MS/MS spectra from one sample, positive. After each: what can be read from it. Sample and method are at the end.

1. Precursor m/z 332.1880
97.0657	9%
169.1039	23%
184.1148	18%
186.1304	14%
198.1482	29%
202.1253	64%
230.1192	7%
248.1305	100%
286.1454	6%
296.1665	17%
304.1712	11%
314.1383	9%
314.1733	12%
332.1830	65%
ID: Neutral losses: 2 H2O to 296.1665, C6H10O4 to 186.1304. Candidate ion formulas, none certain: C16H30NO4S+, score 0.66. The first would be C16H29NO4S as [M+H]+. If C16H30NO4S+: fragments: 296.1665 C16H26NO2S+, 286.1454 C14H24NO3S+, 248.1305 C11H22NO3S+, 230.1192 C11H20NO2S+, 202.1253 C10H20NOS+, 198.1482 C11H20NO2+, 186.1304 C10H20NS+, 184.1148 C10H18NS+, 169.1039 C10H17S+. RT 6.3 min.

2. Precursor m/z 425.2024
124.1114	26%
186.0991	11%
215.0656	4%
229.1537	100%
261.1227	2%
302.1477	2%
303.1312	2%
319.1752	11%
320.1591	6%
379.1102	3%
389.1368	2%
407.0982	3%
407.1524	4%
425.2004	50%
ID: Candidate ion formulas, none certain: C19H29N4O7+, score 0.51. The first would be C19H28N4O7 as [M+H]+. If C19H29N4O7+: peaks explained: 320.1591 C16H22N3O4+, 319.1752 C16H23N4O3+, 229.1537 C11H21N2O3+, 124.1114 C8H14N+. RT 1.9 min.

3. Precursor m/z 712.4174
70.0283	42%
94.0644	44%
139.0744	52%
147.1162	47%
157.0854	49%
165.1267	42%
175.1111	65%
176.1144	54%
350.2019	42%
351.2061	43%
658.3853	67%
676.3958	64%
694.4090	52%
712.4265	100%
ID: Neutral losses: 2 H2O to 676.3958, 3 H2O to 658.3853. Low-mass fragments fit 165.1267 C11H17O+, 157.0854 C8H13O3+, 147.1162 C11H15+, 94.0644 C6H8N+, 70.0283 C3H4NO+. RT 5.3 min.

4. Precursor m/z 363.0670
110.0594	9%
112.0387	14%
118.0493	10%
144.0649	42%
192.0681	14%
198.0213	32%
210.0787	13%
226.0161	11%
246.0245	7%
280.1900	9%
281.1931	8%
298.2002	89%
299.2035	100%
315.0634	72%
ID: Neutral losses: CH4S to 315.0634. Low-mass fragments fit 144.0649 C6H10NO3+, 118.0493 C4H8NO3+, 112.0387 C5H6NO2+, 110.0594 C6H8NO+. RT 5.6 min.

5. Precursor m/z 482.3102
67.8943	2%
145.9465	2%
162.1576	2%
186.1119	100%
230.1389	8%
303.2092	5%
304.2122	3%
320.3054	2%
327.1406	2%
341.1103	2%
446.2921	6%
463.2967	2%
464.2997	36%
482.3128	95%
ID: Candidate ion formulas, none certain: C26H44NO7+, score 0.94. The first would be C26H43NO7 as [M+H]+. If C26H44NO7+: fragment formulas: 464.2997 C26H42NO6+, 303.2092 C23H27+, 186.1119 C9H16NO3+. RT 6.4 min.

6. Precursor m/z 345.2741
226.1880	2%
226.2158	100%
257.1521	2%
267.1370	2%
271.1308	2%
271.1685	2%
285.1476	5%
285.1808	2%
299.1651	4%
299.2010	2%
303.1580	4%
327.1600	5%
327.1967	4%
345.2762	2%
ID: Candidate ion formulas, none certain: C18H37N2O4+, score 0.11. RT 7.5 min.

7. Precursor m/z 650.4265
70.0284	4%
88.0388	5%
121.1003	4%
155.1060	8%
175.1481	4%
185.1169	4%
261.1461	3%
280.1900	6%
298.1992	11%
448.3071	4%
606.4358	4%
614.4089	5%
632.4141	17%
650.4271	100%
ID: Neutral losses: H2O to 632.4141, CO2 to 606.4358. Low-mass fragments fit 155.1060 C9H15O2+, 121.1003 C9H13+, 88.0388 C3H6NO2+, 70.0284 C3H4NO+. RT 7.8 min.

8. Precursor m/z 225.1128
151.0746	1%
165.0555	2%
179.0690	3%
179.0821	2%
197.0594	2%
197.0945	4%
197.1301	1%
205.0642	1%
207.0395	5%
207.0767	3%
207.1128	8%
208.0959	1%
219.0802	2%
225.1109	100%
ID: Low-mass fragments fit 151.0746 C9H11O2+. RT 2.3 min.

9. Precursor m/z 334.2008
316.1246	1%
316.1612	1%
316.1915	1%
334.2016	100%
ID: Ion formula C19H28NO4+; adduct and structure open. RT 0.7 min.

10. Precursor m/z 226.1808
138.0909	1%
180.1742	2% = C12H22N+ (loss of CH2O2)
198.1848	1%
199.1112	1%
208.1691	19% = C13H22NO+ (loss of H2O)
209.1725	2%
226.1796	100% = C13H24NO2+ (precursor)
ID: Ion C13H24NO2+, likely [M+H]+ of C13H23NO2; structure open. Estimated probability 0.82. RT 6.8 min.

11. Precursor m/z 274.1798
112.0754	1% = C6H10NO+
189.1500	1% = C13H19N+•
256.1675	1% = C17H22NO+ (loss of H2O)
272.1638	1%
274.1790	100% = C17H24NO2+ (precursor)
ID: Ion C17H24NO2+, likely [M+H]+ of C17H23NO2; structure open. Estimated probability 0.80. RT 5.3 min.

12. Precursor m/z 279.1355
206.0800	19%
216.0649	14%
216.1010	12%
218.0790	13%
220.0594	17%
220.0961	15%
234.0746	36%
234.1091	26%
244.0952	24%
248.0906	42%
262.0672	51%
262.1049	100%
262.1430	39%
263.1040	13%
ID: Unknown. RT 1.4 min.

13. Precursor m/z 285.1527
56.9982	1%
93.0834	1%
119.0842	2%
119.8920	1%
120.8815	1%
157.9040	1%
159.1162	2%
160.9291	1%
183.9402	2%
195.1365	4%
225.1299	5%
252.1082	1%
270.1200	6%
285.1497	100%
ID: Neutral losses: C2H4O2 to 225.1299. RT 0.7 min.

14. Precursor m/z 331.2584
134.0805	2%
198.1614	2%
198.1843	100% = C12H24NO+
199.1877	2%
243.1361	1%
257.1142	1%
271.1299	2%
271.1678	2%
285.1497	3%
285.1822	2%
303.1613	2%
313.1451	3%
313.1807	4%
316.0563	3%
ID: Ion formula probably C17H35N2O4+. This scan alone may not settle the call. Estimated probability 0.72. RT 6.7 min.
Candidates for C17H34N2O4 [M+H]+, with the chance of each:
  CCCCCCCCCC(=O)NCCN(CCO)CCC(=O)O (0.17)
  something else (0.83)

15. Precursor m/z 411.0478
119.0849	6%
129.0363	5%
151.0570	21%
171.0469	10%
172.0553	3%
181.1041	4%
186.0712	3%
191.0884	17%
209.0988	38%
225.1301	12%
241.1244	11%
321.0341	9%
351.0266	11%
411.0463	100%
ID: Neutral losses: C2H4O2 to 351.0266. Low-mass fragments fit 119.0849 C9H11+. Candidate ion formulas, none certain: C16H20BrN4O2S+, score 0.37. RT 4.9 min.

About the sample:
Source given for the study: environmental samples
MS platform: LTQ Orbitrap Elite
Extract: PPL solid-phase extraction
Method: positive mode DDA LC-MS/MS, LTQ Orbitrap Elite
Setting: coastal pier, diel sampling
Material: seawater dissolved organic matter
Title: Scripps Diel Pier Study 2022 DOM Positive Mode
